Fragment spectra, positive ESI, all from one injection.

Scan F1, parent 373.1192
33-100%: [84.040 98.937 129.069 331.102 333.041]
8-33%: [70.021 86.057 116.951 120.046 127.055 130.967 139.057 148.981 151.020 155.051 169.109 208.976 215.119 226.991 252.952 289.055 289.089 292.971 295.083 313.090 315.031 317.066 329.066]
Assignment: By mass alone: 129.069 C10H9+, 127.055 C10H7+. RT 1.6 min.

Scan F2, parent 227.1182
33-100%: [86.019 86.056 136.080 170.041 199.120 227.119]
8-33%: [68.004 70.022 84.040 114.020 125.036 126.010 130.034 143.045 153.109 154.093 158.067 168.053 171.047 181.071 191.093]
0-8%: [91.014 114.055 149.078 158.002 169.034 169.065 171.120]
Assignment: Unknown. RT 1.5 min.

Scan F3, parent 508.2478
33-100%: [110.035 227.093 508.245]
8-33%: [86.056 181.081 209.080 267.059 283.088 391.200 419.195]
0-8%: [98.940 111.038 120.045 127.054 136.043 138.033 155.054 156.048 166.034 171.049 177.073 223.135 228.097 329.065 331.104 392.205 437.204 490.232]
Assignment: By mass alone: 127.054 C10H7+, 110.035 C4H4N3O+. RT 1.7 min.

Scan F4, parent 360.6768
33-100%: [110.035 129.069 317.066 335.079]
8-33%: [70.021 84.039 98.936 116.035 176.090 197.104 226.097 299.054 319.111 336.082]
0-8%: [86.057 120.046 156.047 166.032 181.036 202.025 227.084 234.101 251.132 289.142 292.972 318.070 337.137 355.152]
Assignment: By mass alone: 129.069 C10H9+, 110.035 C4H4N3O+. RT 1.5 min.

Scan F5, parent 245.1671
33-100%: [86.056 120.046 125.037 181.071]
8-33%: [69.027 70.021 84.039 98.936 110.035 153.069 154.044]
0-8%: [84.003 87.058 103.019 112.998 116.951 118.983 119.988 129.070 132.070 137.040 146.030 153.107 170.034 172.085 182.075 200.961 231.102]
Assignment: Unassigned. RT 1.4 min.

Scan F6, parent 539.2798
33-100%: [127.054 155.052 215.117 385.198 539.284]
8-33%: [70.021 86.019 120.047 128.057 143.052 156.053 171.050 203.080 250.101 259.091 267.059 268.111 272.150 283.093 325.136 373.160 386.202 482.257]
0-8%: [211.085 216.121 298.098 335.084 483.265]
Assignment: Tentative formulas, best first: C27H43N2O7S+ (score 0.47, explains 88%). By mass alone: 127.054 C10H7+. RT 1.2 min.

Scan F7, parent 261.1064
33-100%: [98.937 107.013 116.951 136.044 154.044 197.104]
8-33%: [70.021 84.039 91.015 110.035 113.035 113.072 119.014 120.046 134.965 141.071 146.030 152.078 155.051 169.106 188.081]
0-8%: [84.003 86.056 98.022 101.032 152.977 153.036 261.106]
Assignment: By mass alone: 141.071 C11H9+, 113.035 C4H5N2O2+. RT 1.2 min.

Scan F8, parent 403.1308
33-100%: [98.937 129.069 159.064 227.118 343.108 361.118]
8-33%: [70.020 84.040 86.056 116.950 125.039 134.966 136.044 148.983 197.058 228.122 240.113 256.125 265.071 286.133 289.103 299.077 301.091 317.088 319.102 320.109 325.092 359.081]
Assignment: Precursor loses C2H2O to 361.118, C2H4O2 to 343.108. RT 1.8 min.

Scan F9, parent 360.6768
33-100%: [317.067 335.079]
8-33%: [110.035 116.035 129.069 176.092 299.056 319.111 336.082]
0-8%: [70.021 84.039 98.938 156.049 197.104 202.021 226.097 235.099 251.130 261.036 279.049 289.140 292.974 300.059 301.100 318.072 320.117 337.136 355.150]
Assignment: By mass alone: 129.069 C10H9+, 110.035 C4H4N3O+. RT 1.5 min.

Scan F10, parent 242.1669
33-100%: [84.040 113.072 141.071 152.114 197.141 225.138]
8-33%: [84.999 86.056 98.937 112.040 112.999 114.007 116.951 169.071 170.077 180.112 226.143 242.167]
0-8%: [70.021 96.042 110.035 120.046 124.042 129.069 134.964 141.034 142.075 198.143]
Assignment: No confident match or formula. RT 0.6 min.

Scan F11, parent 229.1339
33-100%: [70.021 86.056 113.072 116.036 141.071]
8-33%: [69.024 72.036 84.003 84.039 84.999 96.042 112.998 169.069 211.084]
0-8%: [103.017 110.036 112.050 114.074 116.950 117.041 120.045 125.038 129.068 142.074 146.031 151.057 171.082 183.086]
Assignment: By mass alone: 141.071 C11H9+, 113.072 C5H9N2O+. RT 0.8 min.

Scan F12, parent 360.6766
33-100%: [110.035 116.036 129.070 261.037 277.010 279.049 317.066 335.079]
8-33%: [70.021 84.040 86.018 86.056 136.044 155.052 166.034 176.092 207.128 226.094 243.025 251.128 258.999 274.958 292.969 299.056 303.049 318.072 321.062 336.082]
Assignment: By mass alone: 129.070 C10H9+. RT 1.3 min.

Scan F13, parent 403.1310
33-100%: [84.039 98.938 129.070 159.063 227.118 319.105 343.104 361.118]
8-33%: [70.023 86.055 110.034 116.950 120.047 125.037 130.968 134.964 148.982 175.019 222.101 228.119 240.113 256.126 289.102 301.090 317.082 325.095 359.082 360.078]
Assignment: Precursor loses C2H2O to 361.118. By mass alone: 129.070 C10H9+, 110.034 C4H4N3O+. RT 1.8 min.

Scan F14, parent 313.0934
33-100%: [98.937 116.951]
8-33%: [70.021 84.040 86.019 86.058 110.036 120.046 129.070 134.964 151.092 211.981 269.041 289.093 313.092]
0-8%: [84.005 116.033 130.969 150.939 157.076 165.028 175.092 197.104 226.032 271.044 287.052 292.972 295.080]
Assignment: By mass alone: 157.076 C10H9N2+, 129.070 C10H9+, 116.033 C4H6NO3+. RT 1.6 min.

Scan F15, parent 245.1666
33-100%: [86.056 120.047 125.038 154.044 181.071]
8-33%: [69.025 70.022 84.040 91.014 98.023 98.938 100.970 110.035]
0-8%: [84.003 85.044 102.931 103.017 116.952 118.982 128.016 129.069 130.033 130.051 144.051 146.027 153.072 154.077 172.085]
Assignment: No annotation. RT 1.4 min.

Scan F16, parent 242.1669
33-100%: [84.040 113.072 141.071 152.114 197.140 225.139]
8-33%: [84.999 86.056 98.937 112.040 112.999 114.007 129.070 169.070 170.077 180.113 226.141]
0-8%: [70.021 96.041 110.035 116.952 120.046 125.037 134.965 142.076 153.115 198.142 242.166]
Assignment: Precursor loses NH3 to 225.139. RT 0.6 min.

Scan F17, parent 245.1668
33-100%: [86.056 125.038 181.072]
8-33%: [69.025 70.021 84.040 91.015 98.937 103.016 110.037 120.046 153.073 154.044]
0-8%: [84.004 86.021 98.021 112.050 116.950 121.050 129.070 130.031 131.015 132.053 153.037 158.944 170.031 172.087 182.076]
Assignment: No annotation. RT 1.3 min.

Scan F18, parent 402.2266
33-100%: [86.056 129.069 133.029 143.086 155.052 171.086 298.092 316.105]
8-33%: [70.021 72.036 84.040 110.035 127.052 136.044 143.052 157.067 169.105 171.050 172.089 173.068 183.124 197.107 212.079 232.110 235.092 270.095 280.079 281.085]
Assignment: By mass alone: 129.069 C10H9+, 110.035 C4H4N3O+. RT 1.1 min.

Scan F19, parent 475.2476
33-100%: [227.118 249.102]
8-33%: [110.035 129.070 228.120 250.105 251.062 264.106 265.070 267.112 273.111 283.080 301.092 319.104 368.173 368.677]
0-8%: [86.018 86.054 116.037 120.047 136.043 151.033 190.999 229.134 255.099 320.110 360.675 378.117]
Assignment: By mass alone: 129.070 C10H9+, 110.035 C4H4N3O+. RT 1.8 min.

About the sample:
Mass spectrometer: impact HD
Run type: medium control
Time: 96 h
Medium: BHI
Dataset: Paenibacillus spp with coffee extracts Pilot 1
